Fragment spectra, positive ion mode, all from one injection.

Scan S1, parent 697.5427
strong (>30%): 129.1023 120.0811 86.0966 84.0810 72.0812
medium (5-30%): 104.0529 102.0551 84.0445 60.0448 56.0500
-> Small ions: 129.1023 C6H13N2O+, 120.0811 C8H10N+, 102.0551 C4H8NO2+, 86.0966 C5H12N+, 84.0810 C5H10N+, 84.0445 C4H6NO+, 72.0812 C4H10N+, 60.0448 C2H6NO+, 56.0500 C3H6N+. Possible markers: 120.0811 (phenylalanine immonium), 86.0966 (leucine or isoleucine immonium), 84.0810 (lysine or pipecolate immonium). RT 271 s.

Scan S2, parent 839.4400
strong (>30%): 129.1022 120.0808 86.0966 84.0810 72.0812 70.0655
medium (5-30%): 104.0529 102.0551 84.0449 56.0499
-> Small ions: 129.1022 C6H13N2O+, 120.0808 C8H10N+, 102.0551 C4H8NO2+, 86.0966 C5H12N+, 84.0810 C5H10N+, 84.0449 C4H6NO+, 72.0812 C4H10N+, 70.0655 C4H8N+, 56.0499 C3H6N+. Possible markers: 120.0808 (phenylalanine immonium), 86.0966 (leucine or isoleucine immonium), 84.0810 (lysine or pipecolate immonium). RT 272 s.

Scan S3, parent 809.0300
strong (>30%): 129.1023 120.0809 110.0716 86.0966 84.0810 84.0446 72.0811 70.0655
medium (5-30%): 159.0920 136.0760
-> Small ions: 159.0920 C10H11N2+, 136.0760 C8H10NO+, 129.1023 C6H13N2O+, 120.0809 C8H10N+, 110.0716 C5H8N3+, 86.0966 C5H12N+, 84.0810 C5H10N+, 84.0446 C4H6NO+, 72.0811 C4H10N+, 70.0655 C4H8N+. Possible markers: 159.0920 (tryptophan immonium), 136.0760 (tyrosine immonium), 120.0809 (phenylalanine immonium). RT 291 s.

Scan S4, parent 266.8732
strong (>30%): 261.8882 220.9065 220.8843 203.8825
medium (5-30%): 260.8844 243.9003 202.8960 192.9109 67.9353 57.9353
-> Reads as inorganic or metal-containing ion. RT 714 s.

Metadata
Sample origin: Mus musculus
Instrument: Q Exactive
Preparation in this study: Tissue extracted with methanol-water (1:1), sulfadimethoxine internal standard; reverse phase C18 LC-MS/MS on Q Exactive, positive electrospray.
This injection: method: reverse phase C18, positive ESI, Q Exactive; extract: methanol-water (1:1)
Project: ABX 3D Mouse Plates 1-16
Keywords: 3DMouse
